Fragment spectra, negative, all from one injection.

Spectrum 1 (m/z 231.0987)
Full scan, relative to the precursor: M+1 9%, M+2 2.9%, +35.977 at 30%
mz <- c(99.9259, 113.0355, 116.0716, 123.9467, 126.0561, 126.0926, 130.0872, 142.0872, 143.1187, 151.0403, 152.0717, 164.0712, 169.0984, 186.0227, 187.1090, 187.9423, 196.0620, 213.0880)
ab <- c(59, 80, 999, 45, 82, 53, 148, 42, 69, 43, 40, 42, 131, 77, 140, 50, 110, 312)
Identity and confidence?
Likely Aspartyl-Valine, CC(C)C(NC(=O)C(N)CC(=O)O)C(=O)O or a close isomer (C9H16N2O5, [M-H]-). Class: Carboxylic acids and derivatives. (p = 0.77). tR 98 s. CE 30.
Chance of each structure for C9H16N2O5 [M-H]-: 0.77 Aspartyl-Valine, CC(C)C(NC(=O)C(N)CC(=O)O)C(=O)O; 0.23 other
Assigned peaks: 213.0880 C9H13N2O4- loss of H2O; 196.0620 C9H10NO4- loss of H2O + NH3; 187.1090 C8H15N2O3- loss of CO2; 169.0984 C8H13N2O2- loss of CH2O3; 152.0717 C8H10NO2- loss of CH5NO3; 151.0403 C8H7O3- loss of CH8N2O2; 143.1187 C7H15N2O- loss of C2O4; 142.0872 C7H12NO2- loss of C2H3NO3; 130.0872 C6H12NO2- loss of C3H3NO3; 126.0926 C7H12NO- loss of C2H3NO4; 126.0561 C6H8NO2- loss of C3H7NO3; 116.0716 C5H10NO2- loss of C4H5NO3; 113.0355 C4H5N2O2- loss of C5H10O3

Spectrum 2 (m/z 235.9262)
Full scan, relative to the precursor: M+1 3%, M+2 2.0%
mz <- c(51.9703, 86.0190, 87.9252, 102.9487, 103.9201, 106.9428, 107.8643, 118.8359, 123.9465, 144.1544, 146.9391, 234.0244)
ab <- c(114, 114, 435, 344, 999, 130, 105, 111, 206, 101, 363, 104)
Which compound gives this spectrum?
Reads as inorganic or metal-containing ion. (p = 0.80). tR 18 s. CE 30.

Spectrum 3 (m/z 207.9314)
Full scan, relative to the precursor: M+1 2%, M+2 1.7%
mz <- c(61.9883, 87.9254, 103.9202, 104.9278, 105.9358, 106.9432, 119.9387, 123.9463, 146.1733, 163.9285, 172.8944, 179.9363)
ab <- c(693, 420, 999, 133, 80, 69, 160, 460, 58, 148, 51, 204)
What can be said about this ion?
Reads as inorganic or metal-containing ion. (p = 0.80). tR 34 s. CE 30.

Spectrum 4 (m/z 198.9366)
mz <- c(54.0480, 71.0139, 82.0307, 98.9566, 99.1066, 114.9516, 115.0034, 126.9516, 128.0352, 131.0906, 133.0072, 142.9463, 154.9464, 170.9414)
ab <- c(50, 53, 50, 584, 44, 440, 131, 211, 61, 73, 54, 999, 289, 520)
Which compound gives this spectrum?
Reads as inorganic or metal-containing ion. (p = 0.80). tR 85 s. CE 30.

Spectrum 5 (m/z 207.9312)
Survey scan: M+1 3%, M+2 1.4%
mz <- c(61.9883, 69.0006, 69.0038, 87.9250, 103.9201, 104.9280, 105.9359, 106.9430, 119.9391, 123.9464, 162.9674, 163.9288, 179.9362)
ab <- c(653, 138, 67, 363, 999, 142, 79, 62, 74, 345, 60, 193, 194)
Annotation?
Reads as inorganic or metal-containing ion. (p = 0.80). tR 18 s. CE 30.

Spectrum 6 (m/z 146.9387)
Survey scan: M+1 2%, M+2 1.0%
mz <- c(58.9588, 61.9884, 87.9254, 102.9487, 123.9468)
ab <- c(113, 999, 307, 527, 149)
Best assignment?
Reads as inorganic or metal-containing ion. (p = 0.80). tR 34 s. CE 30.

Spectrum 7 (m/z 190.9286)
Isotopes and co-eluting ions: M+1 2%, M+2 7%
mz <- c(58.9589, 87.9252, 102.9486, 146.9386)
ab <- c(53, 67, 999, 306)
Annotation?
Reads as inorganic or metal-containing ion. (p = 0.80). tR 17 s. CE 30.

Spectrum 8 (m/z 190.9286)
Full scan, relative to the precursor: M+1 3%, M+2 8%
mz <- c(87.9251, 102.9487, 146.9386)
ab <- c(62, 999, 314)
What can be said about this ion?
Reads as inorganic or metal-containing ion. (p = 0.80). tR 33 s. CE 30.

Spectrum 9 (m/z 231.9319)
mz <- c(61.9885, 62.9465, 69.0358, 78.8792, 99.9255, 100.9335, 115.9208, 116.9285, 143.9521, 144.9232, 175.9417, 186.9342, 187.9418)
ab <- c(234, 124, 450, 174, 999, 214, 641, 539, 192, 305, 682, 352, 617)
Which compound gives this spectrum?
Reads as inorganic or metal-containing ion. (p = 0.80). tR 32 s. CE 30.

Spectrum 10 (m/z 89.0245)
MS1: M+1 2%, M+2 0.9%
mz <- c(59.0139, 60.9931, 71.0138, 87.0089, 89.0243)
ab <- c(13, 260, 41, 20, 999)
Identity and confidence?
Likely Dihydroxyacetone, O=C(CO)CO or a close isomer (C3H6O3, [M-H]-). (p = 0.72). tR 17 s. CE 30.
Chance of each structure for C3H6O3 [M-H]-: 0.26 Dihydroxyacetone, O=C(CO)CO; 0.15 Lactic acid, CC(O)C(=O)O; 0.07 3-hydroxypropionic acid, O=C(O)CCO; 0.52 other
Assigned peaks: 89.0243 C3H5O3- precursor; 71.0138 C3H3O2- loss of H2O; 60.9931 CHO3- loss of C2H4; 59.0139 C2H3O2- loss of CH2O

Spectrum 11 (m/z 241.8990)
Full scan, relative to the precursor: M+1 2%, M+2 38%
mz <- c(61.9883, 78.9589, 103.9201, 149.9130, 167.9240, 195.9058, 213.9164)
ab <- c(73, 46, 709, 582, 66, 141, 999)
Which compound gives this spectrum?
Reads as inorganic or metal-containing ion. (p = 0.80). tR 18 s. CE 30.

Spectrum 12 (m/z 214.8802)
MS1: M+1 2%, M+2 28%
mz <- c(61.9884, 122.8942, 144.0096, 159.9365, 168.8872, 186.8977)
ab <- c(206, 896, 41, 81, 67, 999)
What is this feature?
Reads as inorganic or metal-containing ion. (p = 0.80). tR 35 s. CE 30.

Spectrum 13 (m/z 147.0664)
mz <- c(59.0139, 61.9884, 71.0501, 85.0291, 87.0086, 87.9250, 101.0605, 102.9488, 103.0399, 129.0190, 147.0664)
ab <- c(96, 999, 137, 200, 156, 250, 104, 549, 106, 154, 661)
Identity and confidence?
Ion formula C6H11O4-; adduct and structure open. Some main peaks are unassigned, so the spectrum may be mixed. The spectrum may be mixed. tR 103 s. CE 30.

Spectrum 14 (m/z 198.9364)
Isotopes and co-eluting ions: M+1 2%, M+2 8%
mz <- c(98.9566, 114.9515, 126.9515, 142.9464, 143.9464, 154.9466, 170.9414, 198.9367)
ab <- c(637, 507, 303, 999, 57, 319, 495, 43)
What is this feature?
Reads as inorganic or metal-containing ion. (p = 0.80). tR 16 s. CE 30.

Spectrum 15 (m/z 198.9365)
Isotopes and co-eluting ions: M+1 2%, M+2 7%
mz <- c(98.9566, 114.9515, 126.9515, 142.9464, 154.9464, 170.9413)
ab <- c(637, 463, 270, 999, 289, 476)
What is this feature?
Reads as inorganic or metal-containing ion. (p = 0.80). tR 31 s. CE 30.

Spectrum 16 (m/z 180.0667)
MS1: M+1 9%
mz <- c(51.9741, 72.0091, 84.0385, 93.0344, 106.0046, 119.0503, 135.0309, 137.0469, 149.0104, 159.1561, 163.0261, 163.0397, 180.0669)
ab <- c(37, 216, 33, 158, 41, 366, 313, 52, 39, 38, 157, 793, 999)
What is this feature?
[M-H]- of C9H11NO3; best candidate, uncertain: Tyrosine, NC(Cc1ccc(O)cc1)C(=O)O. Class: Carboxylic acids and derivatives. (p = 0.61). tR 94 s. CE 30.
Chance of each structure for C9H11NO3 [M-H]-: 0.61 Tyrosine, NC(Cc1ccc(O)cc1)C(=O)O; 0.19 2-amino-3-(5-oxocyclohexa-1,3-dien-1-yl)propanoic acid, NC(CC1=CC=CC(=O)C1)C(=O)O; 0.03 o-Tyrosine, NC(Cc1ccccc1O)C(=O)O; 0.17 other
Assigned peaks: 180.0669 C9H10NO3- precursor; 163.0397 C9H7O3- loss of NH3; 119.0503 C8H7O- loss of CH3NO2; 93.0344 C6H5O- loss of C3H5NO2; 72.0091 C2H2NO2- loss of C7H8O

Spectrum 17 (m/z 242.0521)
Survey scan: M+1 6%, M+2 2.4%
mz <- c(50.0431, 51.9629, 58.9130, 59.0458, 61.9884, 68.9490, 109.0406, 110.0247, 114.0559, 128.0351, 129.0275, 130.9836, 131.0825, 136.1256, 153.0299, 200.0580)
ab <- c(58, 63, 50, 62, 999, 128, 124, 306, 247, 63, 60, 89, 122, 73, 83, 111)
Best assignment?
Formula candidates: C6H12NO9- 0.74. Assuming C6H12NO9-: assigned ions: 128.0351 C5H6NO3-, 110.0247 C5H4NO2-. Mass differences fit C6H12O6 to 61.9884. tR 65 s. CE 30.

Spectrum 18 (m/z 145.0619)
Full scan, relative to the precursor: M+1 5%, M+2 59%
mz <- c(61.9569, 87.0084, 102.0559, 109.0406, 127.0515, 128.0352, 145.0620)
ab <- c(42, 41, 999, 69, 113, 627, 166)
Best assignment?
Likely Glutamine, NC(=O)CCC(N)C(=O)O (C5H10N2O3, [M-H]-). Class: Carboxylic acids and derivatives. (p = 0.83). tR 61 s. CE 30.
Chance of each structure for C5H10N2O3 [M-H]-: 0.83 Glutamine, NC(=O)CCC(N)C(=O)O; 0.17 other
Assigned peaks: 145.0620 C5H9N2O3- precursor; 128.0352 C5H6NO3- loss of NH3; 127.0515 C5H7N2O2- loss of H2O; 109.0406 C5H5N2O- loss of 2 H2O; 102.0559 C4H8NO2- loss of HNCO; 87.0084 C3H3O3- loss of C2H6N2

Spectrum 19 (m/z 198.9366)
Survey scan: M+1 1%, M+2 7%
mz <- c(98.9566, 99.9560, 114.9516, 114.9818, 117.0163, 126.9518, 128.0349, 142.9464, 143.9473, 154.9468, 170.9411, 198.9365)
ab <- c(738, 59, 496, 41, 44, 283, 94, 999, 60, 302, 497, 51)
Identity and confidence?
Reads as inorganic or metal-containing ion. (p = 0.80). tR 101 s. CE 30.

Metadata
Acquired on: Thermo Scientific Q Exactive Plus
